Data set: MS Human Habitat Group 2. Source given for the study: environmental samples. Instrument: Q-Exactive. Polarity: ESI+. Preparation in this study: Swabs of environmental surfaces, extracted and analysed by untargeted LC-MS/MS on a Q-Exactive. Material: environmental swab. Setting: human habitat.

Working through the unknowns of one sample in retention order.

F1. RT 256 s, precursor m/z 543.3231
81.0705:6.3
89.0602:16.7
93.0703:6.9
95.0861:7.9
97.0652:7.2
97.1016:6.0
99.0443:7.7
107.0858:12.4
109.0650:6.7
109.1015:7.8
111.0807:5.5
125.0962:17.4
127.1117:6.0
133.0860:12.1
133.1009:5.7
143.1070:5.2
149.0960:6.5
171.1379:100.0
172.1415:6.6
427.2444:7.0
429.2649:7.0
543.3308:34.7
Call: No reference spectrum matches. No confident formula. Fragments with one fitting formula: 143.1070 C8H15O2+, 133.1009 C10H13+, 133.0860 C6H13O3+, 127.1117 C8H15O+, 111.0807 C7H11O+, 109.1015 C8H13+, 109.0650 C7H9O+, 107.0858 C8H11+, 99.0443 C5H7O2+, 97.1016 C7H13+, 97.0652 C6H9O+, 95.0861 C7H11+, 93.0703 C7H9+, 89.0602 C4H9O2+, 81.0705 C6H9+.

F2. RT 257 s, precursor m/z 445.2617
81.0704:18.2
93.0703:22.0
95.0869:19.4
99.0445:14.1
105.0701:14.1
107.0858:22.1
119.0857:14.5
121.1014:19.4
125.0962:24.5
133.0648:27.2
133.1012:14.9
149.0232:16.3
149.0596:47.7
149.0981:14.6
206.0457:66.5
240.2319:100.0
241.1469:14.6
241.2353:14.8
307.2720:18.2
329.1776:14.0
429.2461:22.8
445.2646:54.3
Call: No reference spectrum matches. No confident formula. Fragments with one fitting formula: 133.1012 C10H13+, 119.0857 C9H11+, 107.0858 C8H11+, 105.0701 C8H9+, 99.0445 C5H7O2+, 93.0703 C7H9+, 81.0704 C6H9+.

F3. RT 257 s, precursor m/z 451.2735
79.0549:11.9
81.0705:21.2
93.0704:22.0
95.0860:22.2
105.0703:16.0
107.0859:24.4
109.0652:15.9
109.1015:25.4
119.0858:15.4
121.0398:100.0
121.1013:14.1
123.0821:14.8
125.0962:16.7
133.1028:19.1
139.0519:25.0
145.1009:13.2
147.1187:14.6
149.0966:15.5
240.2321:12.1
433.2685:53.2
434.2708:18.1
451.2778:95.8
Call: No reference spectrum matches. No confident formula. Fragments with one fitting formula: 149.0966 C10H13O+, 145.1009 C11H13+, 119.0858 C9H11+, 109.1015 C8H13+, 109.0652 C7H9O+, 107.0859 C8H11+, 105.0703 C8H9+, 95.0860 C7H11+, 93.0704 C7H9+, 81.0705 C6H9+, 79.0549 C6H7+.

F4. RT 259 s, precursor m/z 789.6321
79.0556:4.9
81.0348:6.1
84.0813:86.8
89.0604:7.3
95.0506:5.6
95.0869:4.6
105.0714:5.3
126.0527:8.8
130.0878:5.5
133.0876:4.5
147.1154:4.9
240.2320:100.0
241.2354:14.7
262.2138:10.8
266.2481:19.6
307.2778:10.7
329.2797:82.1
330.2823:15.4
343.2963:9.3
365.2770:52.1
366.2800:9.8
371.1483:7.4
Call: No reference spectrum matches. No confident formula. Fragments with one fitting formula: 89.0604 C4H9O2+, 84.0813 C5H10N+.

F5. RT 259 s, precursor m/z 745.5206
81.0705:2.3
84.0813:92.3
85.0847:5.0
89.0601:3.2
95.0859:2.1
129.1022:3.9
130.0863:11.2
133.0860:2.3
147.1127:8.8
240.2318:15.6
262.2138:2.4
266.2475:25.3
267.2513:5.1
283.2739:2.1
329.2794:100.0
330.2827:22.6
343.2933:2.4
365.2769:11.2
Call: Ion formula probably C38H75KN4NaO6+. This ion alone may not settle the call. Estimated probability 0.83.
Annotated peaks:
  329.2794 = C18H37N2O3+
  266.2475 = C17H32NO+
  240.2318 = C15H30NO+
  147.1127 = C6H15N2O2+
  130.0863 = C6H12NO2+
  84.0813 = C5H10N+

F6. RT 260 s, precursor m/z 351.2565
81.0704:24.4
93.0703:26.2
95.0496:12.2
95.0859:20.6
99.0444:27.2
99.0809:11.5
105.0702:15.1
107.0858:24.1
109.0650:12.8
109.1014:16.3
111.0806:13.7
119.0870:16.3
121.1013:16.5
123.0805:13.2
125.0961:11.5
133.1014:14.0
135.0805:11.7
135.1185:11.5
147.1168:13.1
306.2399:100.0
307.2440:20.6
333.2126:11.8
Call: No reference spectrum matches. No confident formula. Fragments with one fitting formula: 147.1168 C11H15+, 133.1014 C10H13+, 111.0806 C7H11O+, 109.1014 C8H13+, 109.0650 C7H9O+, 107.0858 C8H11+, 105.0702 C8H9+, 99.0809 C6H11O+, 99.0444 C5H7O2+, 95.0859 C7H11+, 95.0496 C6H7O+, 93.0703 C7H9+, 81.0704 C6H9+.

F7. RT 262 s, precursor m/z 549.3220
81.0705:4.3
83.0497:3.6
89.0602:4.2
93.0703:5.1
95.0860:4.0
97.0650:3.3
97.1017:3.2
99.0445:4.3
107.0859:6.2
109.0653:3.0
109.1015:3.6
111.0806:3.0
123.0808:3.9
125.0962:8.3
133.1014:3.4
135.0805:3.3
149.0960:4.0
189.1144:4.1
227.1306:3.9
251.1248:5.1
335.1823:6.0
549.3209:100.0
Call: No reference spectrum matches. No confident formula. Fragments with one fitting formula: 133.1014 C10H13+, 111.0806 C7H11O+, 109.1015 C8H13+, 109.0653 C7H9O+, 107.0859 C8H11+, 99.0445 C5H7O2+, 97.1017 C7H13+, 97.0650 C6H9O+, 95.0860 C7H11+, 93.0703 C7H9+, 89.0602 C4H9O2+, 83.0497 C5H7O+, 81.0705 C6H9+.

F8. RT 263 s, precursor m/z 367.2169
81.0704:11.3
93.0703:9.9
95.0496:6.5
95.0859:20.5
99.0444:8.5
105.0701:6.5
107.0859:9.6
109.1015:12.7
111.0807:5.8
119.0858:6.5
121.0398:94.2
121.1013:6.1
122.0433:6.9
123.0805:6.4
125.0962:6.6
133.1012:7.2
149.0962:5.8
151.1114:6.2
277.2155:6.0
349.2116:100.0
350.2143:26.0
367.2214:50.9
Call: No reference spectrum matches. No confident formula. Fragments with one fitting formula: 149.0962 C10H13O+, 133.1012 C10H13+, 119.0858 C9H11+, 111.0807 C7H11O+, 109.1015 C8H13+, 107.0859 C8H11+, 105.0701 C8H9+, 99.0444 C5H7O2+, 95.0859 C7H11+, 95.0496 C6H7O+, 93.0703 C7H9+, 81.0704 C6H9+.

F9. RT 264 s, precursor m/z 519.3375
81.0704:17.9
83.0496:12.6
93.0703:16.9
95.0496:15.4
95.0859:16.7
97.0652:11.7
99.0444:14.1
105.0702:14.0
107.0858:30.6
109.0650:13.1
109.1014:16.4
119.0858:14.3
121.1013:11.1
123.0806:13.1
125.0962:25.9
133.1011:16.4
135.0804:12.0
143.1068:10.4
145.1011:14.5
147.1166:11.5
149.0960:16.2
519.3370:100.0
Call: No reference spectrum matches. No confident formula. Fragments with one fitting formula: 149.0960 C10H13O+, 147.1166 C11H15+, 145.1011 C11H13+, 143.1068 C8H15O2+, 133.1011 C10H13+, 119.0858 C9H11+, 109.1014 C8H13+, 109.0650 C7H9O+, 107.0858 C8H11+, 105.0702 C8H9+, 99.0444 C5H7O2+, 97.0652 C6H9O+, 95.0859 C7H11+, 95.0496 C6H7O+, 93.0703 C7H9+, 83.0496 C5H7O+, 81.0704 C6H9+.

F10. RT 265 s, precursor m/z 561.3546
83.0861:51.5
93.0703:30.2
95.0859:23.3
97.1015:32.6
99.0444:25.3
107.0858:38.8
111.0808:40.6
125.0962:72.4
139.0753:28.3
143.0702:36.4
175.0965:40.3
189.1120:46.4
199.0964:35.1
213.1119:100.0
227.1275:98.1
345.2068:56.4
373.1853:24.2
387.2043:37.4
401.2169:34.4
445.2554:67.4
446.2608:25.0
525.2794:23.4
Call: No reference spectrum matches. No confident formula. Fragments with one fitting formula: 143.0702 C7H11O3+, 111.0808 C7H11O+, 107.0858 C8H11+, 99.0444 C5H7O2+, 97.1015 C7H13+, 95.0859 C7H11+, 93.0703 C7H9+, 83.0861 C6H11+.

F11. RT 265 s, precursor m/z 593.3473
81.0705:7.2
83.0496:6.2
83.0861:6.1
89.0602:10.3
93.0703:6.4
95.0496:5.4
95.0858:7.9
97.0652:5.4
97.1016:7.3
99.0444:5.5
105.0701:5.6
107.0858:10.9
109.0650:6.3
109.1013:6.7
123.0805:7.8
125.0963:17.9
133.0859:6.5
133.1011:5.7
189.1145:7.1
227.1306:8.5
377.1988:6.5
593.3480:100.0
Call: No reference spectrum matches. No confident formula. Fragments with one fitting formula: 133.1011 C10H13+, 133.0859 C6H13O3+, 109.1013 C8H13+, 109.0650 C7H9O+, 107.0858 C8H11+, 105.0701 C8H9+, 99.0444 C5H7O2+, 97.1016 C7H13+, 97.0652 C6H9O+, 95.0858 C7H11+, 95.0496 C6H7O+, 93.0703 C7H9+, 89.0602 C4H9O2+, 83.0861 C6H11+, 83.0496 C5H7O+, 81.0705 C6H9+.

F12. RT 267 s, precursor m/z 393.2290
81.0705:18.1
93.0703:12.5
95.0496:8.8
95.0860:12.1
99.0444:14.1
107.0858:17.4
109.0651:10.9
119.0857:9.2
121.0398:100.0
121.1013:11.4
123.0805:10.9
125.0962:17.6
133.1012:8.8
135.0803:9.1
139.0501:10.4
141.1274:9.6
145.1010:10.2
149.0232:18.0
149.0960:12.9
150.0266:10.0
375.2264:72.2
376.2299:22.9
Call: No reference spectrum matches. No confident formula. Fragments with one fitting formula: 145.1010 C11H13+, 141.1274 C9H17O+, 139.0501 C6H7N2O2+, 133.1012 C10H13+, 119.0857 C9H11+, 109.0651 C7H9O+, 107.0858 C8H11+, 99.0444 C5H7O2+, 95.0860 C7H11+, 95.0496 C6H7O+, 93.0703 C7H9+, 81.0705 C6H9+.

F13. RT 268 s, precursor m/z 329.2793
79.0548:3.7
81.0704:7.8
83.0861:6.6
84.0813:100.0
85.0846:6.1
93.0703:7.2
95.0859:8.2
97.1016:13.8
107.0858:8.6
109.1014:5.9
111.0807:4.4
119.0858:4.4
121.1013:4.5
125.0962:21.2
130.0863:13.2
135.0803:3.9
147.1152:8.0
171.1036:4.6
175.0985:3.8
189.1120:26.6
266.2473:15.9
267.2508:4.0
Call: Likely formula C18H36N2O3 ([M+H]+, ion C18H37N2O3+). Class: Carboxylic acids and derivatives. Estimated probability 0.86.
Possible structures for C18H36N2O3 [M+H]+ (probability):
  Lauroyl Lysine, CCCCCCCCCCCC(=O)NCCCCC(N)C(=O)O: 26%
  Lys-C12:0, CCCCCCCCCCCC(=O)NC(CCCCN)C(=O)O: 8%
  none of these: 66%
Annotated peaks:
  266.2473 = C17H32NO+
  130.0863 = C6H12NO2+
  119.0858 = C9H11+
  111.0807 = C7H11O+
  109.1014 = C8H13+
  107.0858 = C8H11+
  97.1016 = C7H13+
  95.0859 = C7H11+
  93.0703 = C7H9+
  84.0813 = C5H10N+
  83.0861 = C6H11+
  81.0704 = C6H9+

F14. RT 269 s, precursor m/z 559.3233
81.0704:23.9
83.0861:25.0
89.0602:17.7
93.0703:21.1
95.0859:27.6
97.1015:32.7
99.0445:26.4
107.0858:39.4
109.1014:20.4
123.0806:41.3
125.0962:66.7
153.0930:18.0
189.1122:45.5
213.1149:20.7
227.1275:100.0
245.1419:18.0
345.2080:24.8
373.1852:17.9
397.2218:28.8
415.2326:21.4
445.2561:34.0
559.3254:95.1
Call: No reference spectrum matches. Tentative formulas, best first: C27H47N2O10+ (score 0.14, explains 92%). Fragments with one fitting formula: 109.1014 C8H13+, 107.0858 C8H11+, 99.0445 C5H7O2+, 97.1015 C7H13+, 95.0859 C7H11+, 93.0703 C7H9+, 89.0602 C4H9O2+, 83.0861 C6H11+, 81.0704 C6H9+.

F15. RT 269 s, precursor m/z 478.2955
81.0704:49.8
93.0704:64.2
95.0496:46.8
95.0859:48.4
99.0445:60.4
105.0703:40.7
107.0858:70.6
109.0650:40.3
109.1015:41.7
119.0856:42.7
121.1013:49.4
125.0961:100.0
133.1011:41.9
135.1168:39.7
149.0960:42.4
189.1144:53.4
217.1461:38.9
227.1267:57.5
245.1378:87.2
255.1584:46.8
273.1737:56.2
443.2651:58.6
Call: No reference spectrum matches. No confident formula. Fragments with one fitting formula: 135.1168 C10H15+, 133.1011 C10H13+, 119.0856 C9H11+, 109.1015 C8H13+, 109.0650 C7H9O+, 107.0858 C8H11+, 105.0703 C8H9+, 99.0445 C5H7O2+, 95.0859 C7H11+, 95.0496 C6H7O+, 93.0704 C7H9+, 81.0704 C6H9+.

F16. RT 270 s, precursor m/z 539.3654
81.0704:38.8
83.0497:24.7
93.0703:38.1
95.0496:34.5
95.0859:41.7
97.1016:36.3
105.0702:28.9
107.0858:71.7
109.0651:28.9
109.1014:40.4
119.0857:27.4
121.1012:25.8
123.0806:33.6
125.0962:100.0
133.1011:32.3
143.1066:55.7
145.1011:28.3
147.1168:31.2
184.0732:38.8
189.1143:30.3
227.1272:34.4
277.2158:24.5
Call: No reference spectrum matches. No confident formula. Fragments with one fitting formula: 147.1168 C11H15+, 145.1011 C11H13+, 133.1011 C10H13+, 119.0857 C9H11+, 109.1014 C8H13+, 109.0651 C7H9O+, 107.0858 C8H11+, 105.0702 C8H9+, 97.1016 C7H13+, 95.0859 C7H11+, 95.0496 C6H7O+, 93.0703 C7H9+, 83.0497 C5H7O+, 81.0704 C6H9+.

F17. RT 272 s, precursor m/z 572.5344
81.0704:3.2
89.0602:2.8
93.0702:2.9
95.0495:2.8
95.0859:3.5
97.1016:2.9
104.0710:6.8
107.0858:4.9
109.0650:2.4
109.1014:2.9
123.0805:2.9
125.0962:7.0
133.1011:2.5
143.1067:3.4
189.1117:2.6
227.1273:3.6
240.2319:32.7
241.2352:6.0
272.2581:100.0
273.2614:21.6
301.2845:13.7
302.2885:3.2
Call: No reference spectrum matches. No confident formula. Fragments with one fitting formula: 104.0710 C4H10NO2+.

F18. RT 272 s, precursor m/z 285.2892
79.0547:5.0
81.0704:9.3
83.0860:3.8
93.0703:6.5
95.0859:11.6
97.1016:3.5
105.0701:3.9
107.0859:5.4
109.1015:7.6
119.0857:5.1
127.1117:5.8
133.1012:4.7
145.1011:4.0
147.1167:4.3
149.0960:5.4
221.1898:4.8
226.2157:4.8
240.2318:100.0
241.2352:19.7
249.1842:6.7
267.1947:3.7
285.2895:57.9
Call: Likely formula C17H36N2O ([M+H]+, ion C17H37N2O+). This scan alone may not settle the call. Estimated probability 0.74.
Possible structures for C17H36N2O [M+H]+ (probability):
  N-[3-(Dimethylamino)propyl]dodecanamide, CCCCCCCCCCCC(=O)NCCCN(C)C: 30%
  none of these: 70%
Annotated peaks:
  285.2895 = C17H37N2O+ (precursor)
  240.2318 = C15H30NO+
  226.2157 = C14H28NO+
  147.1167 = C11H15+
  133.1012 = C10H13+
  127.1117 = C8H15O+
  119.0857 = C9H11+
  109.1015 = C8H13+
  107.0859 = C8H11+
  95.0859 = C7H11+
  93.0703 = C7H9+
  81.0704 = C6H9+
  79.0547 = C6H7+

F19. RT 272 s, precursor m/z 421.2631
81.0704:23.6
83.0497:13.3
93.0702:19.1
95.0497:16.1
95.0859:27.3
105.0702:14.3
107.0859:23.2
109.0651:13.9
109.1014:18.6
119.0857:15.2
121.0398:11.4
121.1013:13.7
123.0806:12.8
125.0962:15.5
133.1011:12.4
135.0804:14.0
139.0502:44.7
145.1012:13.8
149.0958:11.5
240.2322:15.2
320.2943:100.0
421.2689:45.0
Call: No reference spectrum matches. Tentative formulas, best first: C22H37N4O2S+ (score 0.15, explains 100%). Fragments with one fitting formula: 145.1012 C11H13+, 139.0502 C6H7N2O2+, 133.1011 C10H13+, 119.0857 C9H11+, 109.1014 C8H13+, 109.0651 C7H9O+, 107.0859 C8H11+, 105.0702 C8H9+, 95.0859 C7H11+, 95.0497 C6H7O+, 93.0702 C7H9+, 83.0497 C5H7O+, 81.0704 C6H9+.

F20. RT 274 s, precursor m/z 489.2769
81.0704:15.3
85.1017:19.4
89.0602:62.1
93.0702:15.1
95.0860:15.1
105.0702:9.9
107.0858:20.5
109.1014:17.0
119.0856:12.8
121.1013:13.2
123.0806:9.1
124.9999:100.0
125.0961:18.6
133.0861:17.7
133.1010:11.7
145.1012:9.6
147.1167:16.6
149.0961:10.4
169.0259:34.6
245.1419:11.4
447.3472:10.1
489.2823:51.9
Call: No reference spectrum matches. No confident formula. Fragments with one fitting formula: 149.0961 C10H13O+, 147.1167 C11H15+, 145.1012 C11H13+, 133.1010 C10H13+, 133.0861 C6H13O3+, 119.0856 C9H11+, 109.1014 C8H13+, 107.0858 C8H11+, 105.0702 C8H9+, 95.0860 C7H11+, 93.0702 C7H9+, 89.0602 C4H9O2+, 85.1017 C6H13+, 81.0704 C6H9+.

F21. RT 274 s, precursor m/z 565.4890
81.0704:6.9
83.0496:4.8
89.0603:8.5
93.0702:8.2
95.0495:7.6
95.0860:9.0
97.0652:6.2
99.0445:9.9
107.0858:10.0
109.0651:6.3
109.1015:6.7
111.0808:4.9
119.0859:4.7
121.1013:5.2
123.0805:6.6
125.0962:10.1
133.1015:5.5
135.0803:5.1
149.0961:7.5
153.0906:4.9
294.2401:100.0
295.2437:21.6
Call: [2M+Na]+ of C16H33NO2; a weak lead is 2-(Dodecyldimethylammonio)acetate, CCCCCCCCCCCC[N+](C)(C)CC(=O)[O-] or something close to it. This ion alone may not settle the call. Estimated probability 0.57.
Annotated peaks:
  294.2401 = C16H33NNaO2+
  153.0906 = C9H13O2+
  149.0961 = C10H13O+
  133.1015 = C10H13+
  119.0859 = C9H11+
  111.0808 = C7H11O+
  109.1015 = C8H13+
  109.0651 = C7H9O+
  107.0858 = C8H11+
  99.0445 = C5H7O2+
  97.0652 = C6H9O+
  95.0860 = C7H11+
  95.0495 = C6H7O+
  93.0702 = C7H9+
  83.0496 = C5H7O+
  81.0704 = C6H9+

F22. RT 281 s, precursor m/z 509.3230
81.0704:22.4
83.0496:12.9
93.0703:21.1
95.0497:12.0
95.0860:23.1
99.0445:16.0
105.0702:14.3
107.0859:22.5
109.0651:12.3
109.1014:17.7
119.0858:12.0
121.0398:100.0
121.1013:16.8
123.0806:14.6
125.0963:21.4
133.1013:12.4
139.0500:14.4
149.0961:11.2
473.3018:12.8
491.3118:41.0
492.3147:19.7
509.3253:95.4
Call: Likely formula C30H46O5 ([M+Na]+, ion C30H46NaO5+). Estimated probability 0.79.
Annotated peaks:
  509.3253 = C30H46NaO5+ (precursor)
  491.3118 = C30H44NaO4+
  149.0961 = C10H13O+
  133.1013 = C10H13+
  119.0858 = C9H11+
  109.1014 = C8H13+
  109.0651 = C7H9O+
  107.0859 = C8H11+
  105.0702 = C8H9+
  99.0445 = C5H7O2+
  95.0860 = C7H11+
  95.0497 = C6H7O+
  93.0703 = C7H9+
  83.0496 = C5H7O+
  81.0704 = C6H9+
